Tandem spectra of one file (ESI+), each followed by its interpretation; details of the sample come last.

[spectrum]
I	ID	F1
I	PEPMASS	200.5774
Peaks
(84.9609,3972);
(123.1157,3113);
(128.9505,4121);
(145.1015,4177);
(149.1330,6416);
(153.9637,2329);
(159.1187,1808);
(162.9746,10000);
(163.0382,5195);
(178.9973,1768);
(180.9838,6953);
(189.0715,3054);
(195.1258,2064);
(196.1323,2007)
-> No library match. No confident formula. RT = 7.7 min

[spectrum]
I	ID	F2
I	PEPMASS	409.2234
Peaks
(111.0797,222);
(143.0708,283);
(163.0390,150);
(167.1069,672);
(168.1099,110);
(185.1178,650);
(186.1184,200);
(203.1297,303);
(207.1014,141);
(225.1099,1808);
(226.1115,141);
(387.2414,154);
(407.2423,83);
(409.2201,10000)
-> Ion formula probably C20H34NaO7+. This ion alone may not settle the call. RT = 7.6 min.
Fragment ions: 409.2201 C20H34NaO7+ (precursor); 225.1099 C10H18NaO4+; 207.1014 C12H15O3+; 185.1178 C10H17O3+; 167.1069 C10H15O2+; 163.0390 C9H7O3+; 143.0708 C7H11O3+

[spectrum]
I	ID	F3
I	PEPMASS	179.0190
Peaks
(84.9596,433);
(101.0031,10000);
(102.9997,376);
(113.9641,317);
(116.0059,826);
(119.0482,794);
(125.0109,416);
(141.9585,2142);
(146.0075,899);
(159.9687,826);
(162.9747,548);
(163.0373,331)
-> The ion is C4H12NaO2S2+. This scan alone may not settle the call. RT = 7.5 min.
Fragment ions: 101.0031 C2H6NaOS+

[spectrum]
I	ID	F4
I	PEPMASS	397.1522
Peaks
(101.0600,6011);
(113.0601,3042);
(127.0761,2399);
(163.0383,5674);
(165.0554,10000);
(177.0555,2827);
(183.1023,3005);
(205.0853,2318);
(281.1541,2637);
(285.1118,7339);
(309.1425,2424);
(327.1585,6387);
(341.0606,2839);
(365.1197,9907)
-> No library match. No confident formula. Low-mass fragments fit 127.0761 C7H11O2+, 113.0601 C6H9O2+, 101.0600 C5H9O2+. RT = 7.6 min

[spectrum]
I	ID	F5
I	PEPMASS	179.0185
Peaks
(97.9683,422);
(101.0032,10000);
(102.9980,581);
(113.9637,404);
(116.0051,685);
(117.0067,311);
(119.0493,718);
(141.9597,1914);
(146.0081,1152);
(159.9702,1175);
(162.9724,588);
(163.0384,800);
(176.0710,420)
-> The ion is C4H12NaO2S2+. This scan alone may not settle the call. RT = 7.3 min.
Fragment ions: 101.0032 C2H6NaOS+

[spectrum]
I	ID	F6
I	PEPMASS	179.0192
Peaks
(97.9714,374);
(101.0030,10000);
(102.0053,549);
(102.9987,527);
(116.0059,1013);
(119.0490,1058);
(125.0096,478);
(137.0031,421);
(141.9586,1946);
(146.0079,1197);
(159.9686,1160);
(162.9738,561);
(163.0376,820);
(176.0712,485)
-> Ion formula probably C4H12NaO2S2+. This scan alone may not settle the call. RT = 7.3 min.
Fragment ions: 125.0096 C3H9OS2+; 101.0030 C2H6NaOS+

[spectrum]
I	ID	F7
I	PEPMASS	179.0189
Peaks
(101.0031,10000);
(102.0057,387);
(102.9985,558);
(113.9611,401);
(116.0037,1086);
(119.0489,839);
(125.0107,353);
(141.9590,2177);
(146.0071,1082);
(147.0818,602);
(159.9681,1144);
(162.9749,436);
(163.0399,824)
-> The ion is C4H12NaO2S2+. This scan alone may not settle the call. RT = 7.4 min.
Fragment ions: 101.0031 C2H6NaOS+

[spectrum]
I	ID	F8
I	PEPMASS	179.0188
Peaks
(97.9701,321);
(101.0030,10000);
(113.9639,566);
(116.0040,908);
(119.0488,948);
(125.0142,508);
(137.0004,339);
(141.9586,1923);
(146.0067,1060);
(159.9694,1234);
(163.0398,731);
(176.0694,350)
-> The ion is C4H12NaO2S2+. This scan alone may not settle the call. RT = 7.4 min.
Fragment ions: 101.0030 C2H6NaOS+

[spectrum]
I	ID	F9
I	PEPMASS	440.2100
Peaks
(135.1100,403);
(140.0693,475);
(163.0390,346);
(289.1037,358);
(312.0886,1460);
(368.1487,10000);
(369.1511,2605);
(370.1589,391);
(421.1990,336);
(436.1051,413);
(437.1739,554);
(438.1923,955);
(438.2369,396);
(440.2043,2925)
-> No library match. Tentative formulas, best first: C25H30NO6+ (score 0.79, explains 53%). Top candidate: [M+H]+ of C25H29NO6. Assuming C25H30NO6+: fragment formulas: 368.1487 C21H22NO5+, 312.0886 C17H14NO5+. RT = 7.3 min

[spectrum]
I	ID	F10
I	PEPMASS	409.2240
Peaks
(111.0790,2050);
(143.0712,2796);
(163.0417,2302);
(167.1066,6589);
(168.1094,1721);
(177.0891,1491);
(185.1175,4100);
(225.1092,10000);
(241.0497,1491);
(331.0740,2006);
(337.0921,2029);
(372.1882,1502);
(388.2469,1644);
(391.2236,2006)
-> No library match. No confident formula. Low-mass fragments fit 143.0712 C7H11O3+. RT = 7.6 min

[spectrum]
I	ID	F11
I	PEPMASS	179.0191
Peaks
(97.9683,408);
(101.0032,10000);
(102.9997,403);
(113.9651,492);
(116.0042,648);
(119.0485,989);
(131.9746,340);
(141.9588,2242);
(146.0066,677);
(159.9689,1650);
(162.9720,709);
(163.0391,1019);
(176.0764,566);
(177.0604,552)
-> The ion is C4H12NaO2S2+. This scan alone may not settle the call. RT = 7.5 min.
Fragment ions: 101.0032 C2H6NaOS+

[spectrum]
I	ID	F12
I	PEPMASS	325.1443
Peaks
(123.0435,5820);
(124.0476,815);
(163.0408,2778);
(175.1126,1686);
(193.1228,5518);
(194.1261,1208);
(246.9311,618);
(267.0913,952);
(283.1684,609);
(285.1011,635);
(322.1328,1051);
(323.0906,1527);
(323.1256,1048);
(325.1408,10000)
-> Tentatively Nordihydroguaiaretic acid, CC(Cc1ccc(O)c(O)c1)C(C)Cc1ccc(O)c(O)c1 or a related isomer (C18H22O4, [M+Na]+). This ion alone may not settle the call. RT = 7.7 min.
Fragment ions: 325.1408 C18H22NaO4+ (precursor); 193.1228 C12H17O2+; 175.1126 C12H15O+; 123.0435 C7H7O2+

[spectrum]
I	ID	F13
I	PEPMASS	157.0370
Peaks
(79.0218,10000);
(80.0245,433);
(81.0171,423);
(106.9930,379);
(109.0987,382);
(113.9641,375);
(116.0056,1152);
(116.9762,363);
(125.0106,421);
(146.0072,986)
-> Ion formula probably C4H13O2S2+. This scan alone may not settle the call. RT = 7.4 min.
Fragment ions: 79.0218 C2H7OS+

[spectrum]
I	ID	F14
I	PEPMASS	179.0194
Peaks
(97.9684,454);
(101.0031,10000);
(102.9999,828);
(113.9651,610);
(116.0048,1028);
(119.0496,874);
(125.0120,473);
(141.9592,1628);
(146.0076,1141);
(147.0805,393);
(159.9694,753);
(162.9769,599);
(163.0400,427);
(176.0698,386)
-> The ion is C4H12NaO2S2+. This scan alone may not settle the call. RT = 7.4 min.
Fragment ions: 101.0031 C2H6NaOS+

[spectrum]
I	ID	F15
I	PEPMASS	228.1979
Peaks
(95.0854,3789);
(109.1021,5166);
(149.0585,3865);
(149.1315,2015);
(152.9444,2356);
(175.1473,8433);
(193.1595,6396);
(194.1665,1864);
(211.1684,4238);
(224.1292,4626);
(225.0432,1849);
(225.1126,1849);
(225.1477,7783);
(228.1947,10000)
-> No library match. No confident formula. Mass differences fit H2O + NH3 to 193.1595. Low-mass fragments fit 109.1021 C8H13+. RT = 7.8 min

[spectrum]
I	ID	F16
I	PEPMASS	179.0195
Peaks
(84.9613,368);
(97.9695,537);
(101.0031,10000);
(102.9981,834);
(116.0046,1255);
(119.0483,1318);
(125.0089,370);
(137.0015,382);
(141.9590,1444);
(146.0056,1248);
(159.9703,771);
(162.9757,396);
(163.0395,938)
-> The ion is C4H12NaO2S2+. This scan alone may not settle the call. RT = 7.5 min.
Fragment ions: 101.0031 C2H6NaOS+

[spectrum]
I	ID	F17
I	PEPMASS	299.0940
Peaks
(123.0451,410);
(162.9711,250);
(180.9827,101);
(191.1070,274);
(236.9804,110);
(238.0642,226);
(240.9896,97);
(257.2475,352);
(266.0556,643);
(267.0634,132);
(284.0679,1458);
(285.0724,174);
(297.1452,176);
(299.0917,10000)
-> Likely formula C17H14O5 ([M+H]+, ion C17H15O5+). This scan alone may not settle the call. RT = 7.2 min.
Fragment ions: 299.0917 C17H15O5+ (precursor); 284.0679 C16H12O5+•; 238.0642 C15H10O3+•; 123.0451 C7H7O2+

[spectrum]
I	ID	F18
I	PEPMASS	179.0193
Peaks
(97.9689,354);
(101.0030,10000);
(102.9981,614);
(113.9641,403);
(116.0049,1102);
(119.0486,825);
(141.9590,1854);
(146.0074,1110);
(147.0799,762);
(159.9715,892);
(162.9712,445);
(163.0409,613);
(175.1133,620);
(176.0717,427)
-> Ion formula probably C4H12NaO2S2+. This scan alone may not settle the call. RT = 7.4 min.
Fragment ions: 101.0030 C2H6NaOS+

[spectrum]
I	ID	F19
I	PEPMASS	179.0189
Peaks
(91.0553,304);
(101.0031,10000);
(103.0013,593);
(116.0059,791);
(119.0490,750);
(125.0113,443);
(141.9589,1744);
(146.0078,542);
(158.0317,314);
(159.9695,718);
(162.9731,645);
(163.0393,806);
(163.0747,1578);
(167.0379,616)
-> The ion is C4H12NaO2S2+. This scan alone may not settle the call. RT = 7.7 min.
Fragment ions: 101.0031 C2H6NaOS+

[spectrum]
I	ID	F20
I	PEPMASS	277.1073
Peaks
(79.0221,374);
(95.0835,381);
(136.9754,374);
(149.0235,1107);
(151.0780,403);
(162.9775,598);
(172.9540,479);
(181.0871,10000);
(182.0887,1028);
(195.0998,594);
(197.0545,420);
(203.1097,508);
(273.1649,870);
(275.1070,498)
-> Likely formula C13H18O5 ([M+Na]+, ion C13H18NaO5+). This scan alone may not settle the call. RT = 7.2 min.
Fragment ions: 195.0998 C9H16NaO3+; 181.0871 C10H13O3+; 149.0235 C8H5O3+

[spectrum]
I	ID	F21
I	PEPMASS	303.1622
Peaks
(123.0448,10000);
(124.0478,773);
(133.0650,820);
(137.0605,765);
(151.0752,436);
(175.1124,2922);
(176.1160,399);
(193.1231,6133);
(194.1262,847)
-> Tentatively Nordihydroguaiaretic acid, CC(Cc1ccc(O)c(O)c1)C(C)Cc1ccc(O)c(O)c1 or a related isomer (C18H22O4, [M+H]+). RT = 7.7 min.
Chance of each structure for C18H22O4 [M+H]+: 0.50 Nordihydroguaiaretic acid, CC(Cc1ccc(O)c(O)c1)C(C)Cc1ccc(O)c(O)c1; 0.07 3,3'-Dihydroxyhexestrol, CCC(c1ccc(O)c(O)c1)C(CC)c1ccc(O)c(O)c1; 0.43 not listed
Fragment ions: 193.1231 C12H17O2+; 175.1124 C12H15O+; 151.0752 C9H11O2+; 137.0605 C8H9O2+; 133.0650 C9H9O+; 123.0448 C7H7O2+

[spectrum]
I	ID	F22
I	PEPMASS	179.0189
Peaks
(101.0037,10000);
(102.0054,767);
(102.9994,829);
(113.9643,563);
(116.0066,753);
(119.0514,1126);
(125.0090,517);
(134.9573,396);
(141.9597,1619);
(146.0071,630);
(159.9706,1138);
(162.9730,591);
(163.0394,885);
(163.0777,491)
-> The ion is C4H12NaO2S2+. This scan alone may not settle the call. RT = 7.8 min.
Fragment ions: 125.0090 C3H9OS2+; 101.0037 C2H6NaOS+

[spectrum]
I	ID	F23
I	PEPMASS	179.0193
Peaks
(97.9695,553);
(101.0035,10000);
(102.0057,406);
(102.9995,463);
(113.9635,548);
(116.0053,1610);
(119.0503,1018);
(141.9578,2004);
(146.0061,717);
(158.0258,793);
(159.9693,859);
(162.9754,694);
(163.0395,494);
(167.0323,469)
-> Ion formula probably C4H12NaO2S2+. This scan alone may not settle the call. RT = 7.6 min.
Fragment ions: 101.0035 C2H6NaOS+

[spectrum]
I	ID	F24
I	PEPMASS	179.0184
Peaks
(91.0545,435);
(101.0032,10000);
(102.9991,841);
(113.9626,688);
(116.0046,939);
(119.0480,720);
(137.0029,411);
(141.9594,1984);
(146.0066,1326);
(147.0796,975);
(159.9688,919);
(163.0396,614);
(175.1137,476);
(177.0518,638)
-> The ion is C4H12NaO2S2+. This scan alone may not settle the call. RT = 7.4 min.
Fragment ions: 101.0032 C2H6NaOS+

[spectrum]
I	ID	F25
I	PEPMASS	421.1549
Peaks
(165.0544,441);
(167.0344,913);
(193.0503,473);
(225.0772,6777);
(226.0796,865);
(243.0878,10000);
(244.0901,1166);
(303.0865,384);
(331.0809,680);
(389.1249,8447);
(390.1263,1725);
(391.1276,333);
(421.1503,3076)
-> Likely COC(=O)c1cc(OC)cc(OC)c1C(=O)c1coc(CC(C)OC)c(OC)c1=O (C21H24O9, [M+H]+). RT = 7.5 min.
Chance of each structure for C21H24O9 [M+H]+: 0.89 COC(=O)c1cc(OC)cc(OC)c1C(=O)c1coc(CC(C)OC)c(OC)c1=O; 0.11 not listed
Fragment ions: 421.1503 C21H25O9+ (precursor); 389.1249 C20H21O8+; 331.0809 C17H15O7+; 243.0878 C11H15O6+; 225.0772 C11H13O5+; 193.0503 C10H9O4+; 167.0344 C8H7O4+; 165.0544 C9H9O3+

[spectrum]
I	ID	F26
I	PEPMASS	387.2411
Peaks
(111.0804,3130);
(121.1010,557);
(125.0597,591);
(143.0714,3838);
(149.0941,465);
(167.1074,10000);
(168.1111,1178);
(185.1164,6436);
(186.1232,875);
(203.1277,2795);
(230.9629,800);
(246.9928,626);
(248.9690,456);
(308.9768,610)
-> Likely CC(O)CC1CCC(C(C)C(=O)OC(C)CC2CCC(C(C)C(=O)O)O2)O1 (C20H34O7, [M+H]+). RT = 7.5 min.
Chance of each structure for C20H34O7 [M+H]+: 0.73 CC(O)CC1CCC(C(C)C(=O)OC(C)CC2CCC(C(C)C(=O)O)O2)O1; 0.27 not listed
Fragment ions: 203.1277 C10H19O4+; 167.1074 C10H15O2+; 143.0714 C7H11O3+ (piece *C1CCC(C(C)C(=O)O)O1); 125.0597 C7H9O2+; 121.1010 C9H13+; 111.0804 C7H11O+

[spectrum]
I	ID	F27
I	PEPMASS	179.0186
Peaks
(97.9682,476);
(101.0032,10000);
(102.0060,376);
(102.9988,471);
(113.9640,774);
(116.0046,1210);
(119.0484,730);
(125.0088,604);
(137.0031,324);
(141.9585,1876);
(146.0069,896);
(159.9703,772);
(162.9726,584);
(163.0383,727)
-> The ion is C4H12NaO2S2+. This scan alone may not settle the call. RT = 7.4 min.
Fragment ions: 125.0088 C3H9OS2+; 101.0032 C2H6NaOS+

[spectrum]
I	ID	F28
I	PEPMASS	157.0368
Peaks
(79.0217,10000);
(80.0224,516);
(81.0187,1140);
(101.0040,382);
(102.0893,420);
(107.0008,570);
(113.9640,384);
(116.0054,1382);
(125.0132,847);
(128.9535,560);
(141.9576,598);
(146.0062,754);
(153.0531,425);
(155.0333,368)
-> The ion is C4H13O2S2+. This scan alone may not settle the call. RT = 7.6 min.
Fragment ions: 79.0217 C2H7OS+

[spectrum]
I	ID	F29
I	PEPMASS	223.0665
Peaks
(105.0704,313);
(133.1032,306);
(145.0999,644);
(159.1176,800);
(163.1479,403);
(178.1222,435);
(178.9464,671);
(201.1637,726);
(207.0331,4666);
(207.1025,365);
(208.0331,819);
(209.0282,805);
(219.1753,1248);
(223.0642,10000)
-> Reads as metal adduct ion. RT = 7.6 min

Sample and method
Mass spectrometer: Maxis II HD Bruker q-TOF
Method: filtering window 10 Da
Material: NIH natural products library plate 15
Project: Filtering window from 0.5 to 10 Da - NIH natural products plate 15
